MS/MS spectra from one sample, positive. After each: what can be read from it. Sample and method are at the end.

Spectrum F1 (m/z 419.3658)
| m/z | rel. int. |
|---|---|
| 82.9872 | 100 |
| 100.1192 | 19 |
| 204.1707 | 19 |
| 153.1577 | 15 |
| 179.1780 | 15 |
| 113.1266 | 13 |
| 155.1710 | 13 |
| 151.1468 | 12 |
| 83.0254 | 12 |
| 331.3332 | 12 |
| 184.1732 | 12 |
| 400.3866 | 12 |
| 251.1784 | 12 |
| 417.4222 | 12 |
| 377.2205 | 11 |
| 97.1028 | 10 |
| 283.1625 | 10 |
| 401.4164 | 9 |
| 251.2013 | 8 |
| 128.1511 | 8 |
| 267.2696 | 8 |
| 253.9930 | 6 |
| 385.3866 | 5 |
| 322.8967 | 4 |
Ion formula probably C24H52O3P+. This scan alone may not settle the call. Some main peaks are unassigned, so the spectrum may be mixed. Retention 9.3 min.

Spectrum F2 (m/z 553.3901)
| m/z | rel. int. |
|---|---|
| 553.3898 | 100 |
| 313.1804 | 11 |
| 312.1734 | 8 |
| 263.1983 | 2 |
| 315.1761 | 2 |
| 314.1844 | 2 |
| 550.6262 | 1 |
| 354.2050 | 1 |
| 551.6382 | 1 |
Ion formula probably C30H58NaO5S+. Estimated probability 0.71. Retention 9.2 min.
Ranked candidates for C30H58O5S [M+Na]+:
Didodecyl 3,3'-sulphinylbispropionate, CCCCCCCCCCCCOC(=O)CC[S+]([O-])CCC(=O)OCCCCCCCCCCCC, p=0.37
other, p=0.63
Assigned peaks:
263.1983 = C15H28NaO2+
313.1804 = C15H30NaO3S+
553.3898 = C30H58NaO5S+ precursor

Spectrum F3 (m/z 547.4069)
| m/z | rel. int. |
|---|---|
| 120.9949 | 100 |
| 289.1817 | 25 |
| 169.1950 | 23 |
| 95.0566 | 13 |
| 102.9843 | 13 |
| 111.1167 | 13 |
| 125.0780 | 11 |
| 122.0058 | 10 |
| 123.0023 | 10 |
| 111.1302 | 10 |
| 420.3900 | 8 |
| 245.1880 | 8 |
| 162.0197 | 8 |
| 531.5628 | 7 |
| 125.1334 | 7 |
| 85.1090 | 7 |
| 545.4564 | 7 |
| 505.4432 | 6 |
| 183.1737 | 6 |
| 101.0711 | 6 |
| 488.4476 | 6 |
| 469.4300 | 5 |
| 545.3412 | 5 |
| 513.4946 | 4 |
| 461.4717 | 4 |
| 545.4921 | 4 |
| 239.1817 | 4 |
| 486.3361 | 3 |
Ion formula probably C30H59O6S+. This scan alone may not settle the call. Estimated probability 0.81. Retention 9.3 min.
Ranked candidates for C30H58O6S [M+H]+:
Propanoic acid, 3,3'-sulfonylbis-, didodecyl ester, CCCCCCCCCCCCOC(=O)CCS(=O)(=O)CCC(=O)OCCCCCCCCCCCC, p=0.33
other, p=0.67
Assigned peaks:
102.9843 = C3H3O2S+
111.1167 = C8H15+
120.9949 = C3H5O3S+
125.1334 = C9H17+
169.1950 = C12H25+
183.1737 = C12H23O+
289.1817 = C15H29O3S+

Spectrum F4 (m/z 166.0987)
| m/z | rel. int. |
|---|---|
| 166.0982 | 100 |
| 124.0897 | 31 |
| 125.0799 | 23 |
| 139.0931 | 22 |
Ion formula probably C8H12N3O+. This scan alone may not settle the call. Retention 9.3 min.

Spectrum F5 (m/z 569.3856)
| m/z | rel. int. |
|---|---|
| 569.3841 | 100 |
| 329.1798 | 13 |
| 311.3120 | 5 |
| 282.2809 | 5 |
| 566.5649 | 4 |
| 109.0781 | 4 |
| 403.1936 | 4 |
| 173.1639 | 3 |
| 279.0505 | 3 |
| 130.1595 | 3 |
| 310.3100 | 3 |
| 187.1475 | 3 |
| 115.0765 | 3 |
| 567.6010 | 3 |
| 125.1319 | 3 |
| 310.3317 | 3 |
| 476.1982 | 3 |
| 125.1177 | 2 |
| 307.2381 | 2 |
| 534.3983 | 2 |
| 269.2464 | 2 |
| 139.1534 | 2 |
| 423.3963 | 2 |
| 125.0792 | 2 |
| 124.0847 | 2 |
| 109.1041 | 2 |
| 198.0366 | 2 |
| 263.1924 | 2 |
Ion formula probably C30H58NaO6S+. This ion alone may not settle the call. Retention 9.3 min.

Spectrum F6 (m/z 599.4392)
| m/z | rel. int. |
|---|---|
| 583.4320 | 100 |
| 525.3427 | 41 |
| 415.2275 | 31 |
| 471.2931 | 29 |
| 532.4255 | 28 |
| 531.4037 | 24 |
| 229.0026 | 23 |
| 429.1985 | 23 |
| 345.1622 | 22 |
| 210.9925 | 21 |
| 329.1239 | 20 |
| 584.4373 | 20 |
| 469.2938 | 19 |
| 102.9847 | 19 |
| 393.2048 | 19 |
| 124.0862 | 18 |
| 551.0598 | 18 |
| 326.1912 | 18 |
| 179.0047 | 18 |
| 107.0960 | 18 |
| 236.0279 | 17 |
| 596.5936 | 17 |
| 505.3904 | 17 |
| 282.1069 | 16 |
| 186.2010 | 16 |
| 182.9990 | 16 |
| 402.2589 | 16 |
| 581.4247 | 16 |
Losses from the precursor: H2O to 581.4247. Fragments with one fitting formula: 124.0862 C6H10N3+. Retention 9.2 min.

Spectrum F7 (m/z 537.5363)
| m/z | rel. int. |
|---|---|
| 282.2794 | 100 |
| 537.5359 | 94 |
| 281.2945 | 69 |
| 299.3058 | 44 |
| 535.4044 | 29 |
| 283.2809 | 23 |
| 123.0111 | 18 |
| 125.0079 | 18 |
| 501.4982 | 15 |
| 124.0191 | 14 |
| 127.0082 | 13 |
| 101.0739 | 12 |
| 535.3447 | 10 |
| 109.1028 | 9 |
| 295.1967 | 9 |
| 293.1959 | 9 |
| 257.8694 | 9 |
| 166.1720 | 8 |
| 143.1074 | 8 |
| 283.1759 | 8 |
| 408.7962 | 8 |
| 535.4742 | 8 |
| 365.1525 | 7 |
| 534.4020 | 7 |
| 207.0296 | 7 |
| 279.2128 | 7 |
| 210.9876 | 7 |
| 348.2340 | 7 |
Ion C34H69N2O2+, likely [M+H]+ of C34H68N2O2; structure open. Estimated probability 0.72. Retention 9.2 min.
Ranked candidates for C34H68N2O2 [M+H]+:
N-[2-(hexadecanoylamino)ethyl]hexadecanamide, CCCCCCCCCCCCCCCC(=O)NCCNC(=O)CCCCCCCCCCCCCCC, p=0.34
2-hexyl-N-[2-(2-hexyldecanoylamino)ethyl]decanamide, CCCCCCCCC(CCCCCC)C(=O)NCCNC(=O)C(CCCCCC)CCCCCCCC, p=0.07
other, p=0.59
Assigned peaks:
143.1074 = C8H15O2+
281.2945 = C18H37N2+
282.2794 = C18H36NO+
299.3058 = C18H39N2O+
537.5359 = C34H69N2O2+ precursor

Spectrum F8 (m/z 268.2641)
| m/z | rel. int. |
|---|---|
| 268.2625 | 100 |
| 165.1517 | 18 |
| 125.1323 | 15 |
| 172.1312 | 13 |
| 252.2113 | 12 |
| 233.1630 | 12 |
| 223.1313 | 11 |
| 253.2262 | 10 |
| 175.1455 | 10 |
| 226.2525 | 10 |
Ion formula probably C17H34NO+. Retention 9.2 min.

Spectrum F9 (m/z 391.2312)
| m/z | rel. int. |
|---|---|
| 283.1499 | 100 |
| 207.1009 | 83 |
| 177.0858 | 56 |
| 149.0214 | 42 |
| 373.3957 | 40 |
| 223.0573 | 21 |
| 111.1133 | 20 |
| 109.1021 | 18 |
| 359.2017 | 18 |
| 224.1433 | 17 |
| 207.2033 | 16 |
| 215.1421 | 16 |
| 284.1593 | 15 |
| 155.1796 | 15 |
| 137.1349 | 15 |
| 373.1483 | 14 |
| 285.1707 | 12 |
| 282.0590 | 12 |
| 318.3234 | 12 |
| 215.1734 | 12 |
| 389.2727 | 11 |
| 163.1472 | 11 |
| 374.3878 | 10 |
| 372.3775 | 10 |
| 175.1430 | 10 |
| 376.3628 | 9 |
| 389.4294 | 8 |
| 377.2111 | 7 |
[M+H]+ of C15H30N6O6, probably Hexa(methoxymethyl)melamine, COCN(COC)c1nc(N(COC)COC)nc(N(COC)COC)n1. Estimated probability 0.80. Retention 9.3 min.
Ranked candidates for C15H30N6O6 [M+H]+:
Hexa(methoxymethyl)melamine, COCN(COC)c1nc(N(COC)COC)nc(N(COC)COC)n1, p=0.80
COCN(Cc1nc(N(COC)COC)nc(N(COC)COC)n1)OC, p=0.03
other, p=0.17
Assigned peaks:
109.1021 = C8H13+
155.1796 = C11H23+
175.1430 = C8H19N2O2+
284.1593 = C13H22N3O4+
359.2017 = C14H27N6O5+ (CH4O lost)

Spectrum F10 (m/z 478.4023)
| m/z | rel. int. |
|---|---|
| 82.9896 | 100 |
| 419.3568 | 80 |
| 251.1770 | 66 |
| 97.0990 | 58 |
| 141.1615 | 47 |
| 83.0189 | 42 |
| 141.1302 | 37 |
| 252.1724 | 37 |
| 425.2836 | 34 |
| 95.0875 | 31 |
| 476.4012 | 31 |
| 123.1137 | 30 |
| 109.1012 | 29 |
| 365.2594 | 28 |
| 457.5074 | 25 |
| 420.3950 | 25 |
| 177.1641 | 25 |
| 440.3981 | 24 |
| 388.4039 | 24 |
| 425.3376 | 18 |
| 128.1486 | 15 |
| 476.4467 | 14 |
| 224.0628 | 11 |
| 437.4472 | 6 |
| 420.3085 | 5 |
Ion formula probably C26H57NO4P+. Some main peaks are unassigned, so the spectrum may be mixed. Retention 9.3 min.

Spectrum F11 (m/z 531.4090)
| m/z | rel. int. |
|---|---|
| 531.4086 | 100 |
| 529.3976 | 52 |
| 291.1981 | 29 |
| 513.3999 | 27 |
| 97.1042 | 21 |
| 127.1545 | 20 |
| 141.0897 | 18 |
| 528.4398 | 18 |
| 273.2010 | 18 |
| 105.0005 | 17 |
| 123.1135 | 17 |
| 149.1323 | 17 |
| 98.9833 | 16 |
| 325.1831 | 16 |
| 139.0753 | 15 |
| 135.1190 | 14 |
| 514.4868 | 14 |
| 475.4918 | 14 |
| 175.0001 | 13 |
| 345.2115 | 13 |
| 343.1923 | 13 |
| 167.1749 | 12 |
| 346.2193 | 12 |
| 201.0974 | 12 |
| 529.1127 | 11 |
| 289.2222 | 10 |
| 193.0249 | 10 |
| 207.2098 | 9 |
Ion formula probably C30H59O5S+. Retention 9.1 min.

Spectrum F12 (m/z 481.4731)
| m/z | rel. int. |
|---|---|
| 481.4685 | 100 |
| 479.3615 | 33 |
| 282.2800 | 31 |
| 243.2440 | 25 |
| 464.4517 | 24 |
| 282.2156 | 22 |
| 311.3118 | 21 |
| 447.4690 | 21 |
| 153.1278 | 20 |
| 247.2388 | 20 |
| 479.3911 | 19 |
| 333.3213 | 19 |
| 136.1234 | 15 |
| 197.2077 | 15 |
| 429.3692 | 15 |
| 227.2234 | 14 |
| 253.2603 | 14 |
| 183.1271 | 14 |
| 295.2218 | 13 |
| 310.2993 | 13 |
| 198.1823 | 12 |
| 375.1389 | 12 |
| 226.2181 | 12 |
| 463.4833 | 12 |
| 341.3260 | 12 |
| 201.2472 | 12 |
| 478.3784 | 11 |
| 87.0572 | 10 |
Fragments with one fitting formula: 153.1278 C10H17O+. Retention 9.1 min.

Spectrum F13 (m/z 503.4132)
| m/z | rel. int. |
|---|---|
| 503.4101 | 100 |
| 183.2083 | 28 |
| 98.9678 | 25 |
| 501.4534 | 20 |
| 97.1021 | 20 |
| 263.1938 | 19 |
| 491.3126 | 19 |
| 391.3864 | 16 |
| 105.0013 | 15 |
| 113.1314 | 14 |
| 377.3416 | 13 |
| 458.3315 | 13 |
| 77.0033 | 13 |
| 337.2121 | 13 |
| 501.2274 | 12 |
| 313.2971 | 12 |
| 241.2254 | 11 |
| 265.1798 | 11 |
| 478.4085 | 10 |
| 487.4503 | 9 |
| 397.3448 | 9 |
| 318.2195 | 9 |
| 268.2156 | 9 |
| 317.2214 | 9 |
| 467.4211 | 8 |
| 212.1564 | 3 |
Fragments with one fitting formula: 113.1314 C8H17+, 97.1021 C7H13+. Retention 9.3 min.

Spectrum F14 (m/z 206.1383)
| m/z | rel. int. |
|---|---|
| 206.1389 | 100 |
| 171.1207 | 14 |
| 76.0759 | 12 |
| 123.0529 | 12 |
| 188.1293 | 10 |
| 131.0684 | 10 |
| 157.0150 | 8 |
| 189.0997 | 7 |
Ion formula probably C9H20NO4+. Retention 9.2 min.

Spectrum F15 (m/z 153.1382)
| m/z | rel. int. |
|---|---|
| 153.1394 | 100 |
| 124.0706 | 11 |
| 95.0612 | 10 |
Ion formula probably C9H17N2+. This scan alone may not settle the call. Retention 9.3 min.

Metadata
Source: Homo sapiens
Mass spectrometer: maXis
This injection: material: saliva; extract: methanol-water (4:1); clinical group: healthy, caries free; method: C18 reverse phase, ESI positive, maXis; dentition stage: Primary
Dataset: Children Saliva
Tags: Saliva Childhood Caries Health
